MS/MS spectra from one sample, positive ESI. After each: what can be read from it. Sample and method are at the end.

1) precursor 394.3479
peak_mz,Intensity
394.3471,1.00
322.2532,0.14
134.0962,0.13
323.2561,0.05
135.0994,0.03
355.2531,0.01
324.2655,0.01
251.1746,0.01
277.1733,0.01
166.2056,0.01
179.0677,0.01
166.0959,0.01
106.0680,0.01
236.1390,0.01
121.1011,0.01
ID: [M+H]+ of C28H43N; probably DODPA, CC(C)(C)CC(C)(C)c1ccc(Nc2ccc(C(C)(C)CC(C)(C)C)cc2)cc1 or a near isomer. Class: Benzene and substituted derivatives. This scan alone may not settle the call. Confidence 0.76. tR 9.9 min.
Candidates for C28H43N [M+H]+, with the chance of each: DODPA, CC(C)(C)CC(C)(C)c1ccc(Nc2ccc(C(C)(C)CC(C)(C)C)cc2)cc1 43%; CCCCCC(C)(C)c1ccc(Nc2ccc(C(C)(C)CCCCC)cc2)cc1 12%; CCC(C)(C)C(C)(C)c1ccc(Nc2ccc(C(C)(C)C(C)(C)CC)cc2)cc1 4%; CCCC(C)C(C)(C)c1ccc(Nc2ccc(C(C)(C)C(C)CCC)cc2)cc1 3%; other 38%
Fragment ions: 134.0962 C9H12N+; 322.2532 C23H32N+ (loss of C5H12); 394.3471 precursor

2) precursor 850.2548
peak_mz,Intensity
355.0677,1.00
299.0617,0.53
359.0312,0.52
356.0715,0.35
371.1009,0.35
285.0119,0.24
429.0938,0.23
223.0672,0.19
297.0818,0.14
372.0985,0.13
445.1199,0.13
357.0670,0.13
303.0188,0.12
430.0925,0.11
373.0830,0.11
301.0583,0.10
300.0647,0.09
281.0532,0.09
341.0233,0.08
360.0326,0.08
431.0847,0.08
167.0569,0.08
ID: Reads as siloxane background ion. Confidence 0.95. tR 10.4 min.

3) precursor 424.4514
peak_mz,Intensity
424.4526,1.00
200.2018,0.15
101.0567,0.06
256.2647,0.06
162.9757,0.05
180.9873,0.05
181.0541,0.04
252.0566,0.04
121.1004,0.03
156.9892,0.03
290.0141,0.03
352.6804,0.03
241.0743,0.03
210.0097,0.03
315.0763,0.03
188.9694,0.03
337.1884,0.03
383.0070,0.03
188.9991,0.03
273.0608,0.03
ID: Best ion formula, uncertain: C28H58NO+. This scan alone may not settle the call. tR 10.8 min.

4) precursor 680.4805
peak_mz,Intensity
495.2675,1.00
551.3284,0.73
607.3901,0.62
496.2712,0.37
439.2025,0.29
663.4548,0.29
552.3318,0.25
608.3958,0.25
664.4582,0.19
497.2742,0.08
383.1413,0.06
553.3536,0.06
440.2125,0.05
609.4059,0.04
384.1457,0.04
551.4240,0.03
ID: Likely Tris(2,4-di-tert-butylphenyl)phosphate, CC(C)(C)c1ccc(OP(=O)(Oc2ccc(C(C)(C)C)cc2C(C)(C)C)Oc2ccc(C(C)(C)C)cc2C(C)(C)C)c(C(C)(C)C)c1 (C42H63O4P, [M+NH4]+). Confidence 0.80. tR 11.1 min.
Candidates for C42H63O4P [M+NH4]+, with the chance of each: Tris(2,4-di-tert-butylphenyl)phosphate, CC(C)(C)c1ccc(OP(=O)(Oc2ccc(C(C)(C)C)cc2C(C)(C)C)Oc2ccc(C(C)(C)C)cc2C(C)(C)C)c(C(C)(C)C)c1 80%; other 20%
Fragment ions: 383.1413 C22H24O4P+; 439.2025 C26H32O4P+; 495.2675 C30H40O4P+; 551.3284 C34H48O4P+; 607.3901 C38H56O4P+ (loss of C4H11N); 609.4059 C38H58O4P+ (loss of C4H9N); 663.4548 C42H64O4P+ (loss of NH3); 664.4582 C42H65O4P+•

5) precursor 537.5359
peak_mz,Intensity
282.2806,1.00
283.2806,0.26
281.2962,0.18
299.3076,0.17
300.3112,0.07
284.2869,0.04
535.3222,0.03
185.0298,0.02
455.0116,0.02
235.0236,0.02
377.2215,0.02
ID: The ion is C34H69N2O2+. This scan alone may not settle the call. tR 11.2 min.

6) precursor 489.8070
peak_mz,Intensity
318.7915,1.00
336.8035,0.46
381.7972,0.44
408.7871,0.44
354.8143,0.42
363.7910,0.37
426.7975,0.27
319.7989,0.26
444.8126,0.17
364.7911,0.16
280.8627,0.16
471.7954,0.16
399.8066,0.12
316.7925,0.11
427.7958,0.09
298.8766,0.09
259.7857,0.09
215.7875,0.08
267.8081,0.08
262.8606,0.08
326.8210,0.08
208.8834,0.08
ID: Reads as inorganic or metal-containing ion. This scan alone may not settle the call. Confidence 0.78. tR 12.1 min.

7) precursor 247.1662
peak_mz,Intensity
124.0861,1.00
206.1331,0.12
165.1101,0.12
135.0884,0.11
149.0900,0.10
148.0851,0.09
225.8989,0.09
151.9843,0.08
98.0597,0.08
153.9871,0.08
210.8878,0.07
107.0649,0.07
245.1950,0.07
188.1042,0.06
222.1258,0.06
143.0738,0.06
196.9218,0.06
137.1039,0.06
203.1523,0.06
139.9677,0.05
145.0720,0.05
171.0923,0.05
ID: The ion is C12H19N6+. This scan alone may not settle the call. Confidence 0.96. tR 12.2 min.
Fragment ions: 124.0861 C6H10N3+

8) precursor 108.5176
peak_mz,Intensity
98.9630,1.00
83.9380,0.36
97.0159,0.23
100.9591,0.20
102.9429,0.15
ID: Reads as inorganic or metal-containing ion. This scan alone may not settle the call. Confidence 0.78. tR 12.2 min.

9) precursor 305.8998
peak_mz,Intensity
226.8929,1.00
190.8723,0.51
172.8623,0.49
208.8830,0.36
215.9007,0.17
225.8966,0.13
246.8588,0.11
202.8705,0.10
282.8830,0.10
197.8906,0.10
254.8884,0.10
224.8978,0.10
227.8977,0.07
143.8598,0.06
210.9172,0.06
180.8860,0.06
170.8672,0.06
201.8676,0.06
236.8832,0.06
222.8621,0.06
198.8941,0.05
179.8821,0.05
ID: Reads as inorganic or metal-containing ion. Confidence 0.80. tR 12.3 min.

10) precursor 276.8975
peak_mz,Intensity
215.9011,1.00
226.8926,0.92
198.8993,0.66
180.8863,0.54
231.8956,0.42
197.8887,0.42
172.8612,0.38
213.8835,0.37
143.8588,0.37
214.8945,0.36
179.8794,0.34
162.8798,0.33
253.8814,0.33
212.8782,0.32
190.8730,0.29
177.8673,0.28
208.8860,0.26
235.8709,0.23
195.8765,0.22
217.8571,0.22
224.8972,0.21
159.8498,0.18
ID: Reads as inorganic or metal-containing ion. Confidence 0.80. tR 12.4 min.

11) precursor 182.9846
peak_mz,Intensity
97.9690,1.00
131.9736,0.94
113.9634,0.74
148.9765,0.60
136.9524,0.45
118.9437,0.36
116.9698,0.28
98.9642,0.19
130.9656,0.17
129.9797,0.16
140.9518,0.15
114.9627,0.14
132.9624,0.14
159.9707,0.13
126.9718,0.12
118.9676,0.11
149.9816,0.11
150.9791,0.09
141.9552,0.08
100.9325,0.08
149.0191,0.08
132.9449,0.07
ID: Reads as inorganic or metal-containing ion. Confidence 0.80. tR 12.5 min.

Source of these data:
Organism: Homo sapiens
Mass spectrometer: maXis
Study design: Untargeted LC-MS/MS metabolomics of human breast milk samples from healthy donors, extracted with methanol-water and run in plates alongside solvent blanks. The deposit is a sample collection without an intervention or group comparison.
Clinical group: healthy
Material: breast milk
Extract: methanol-water (4:1)
Method: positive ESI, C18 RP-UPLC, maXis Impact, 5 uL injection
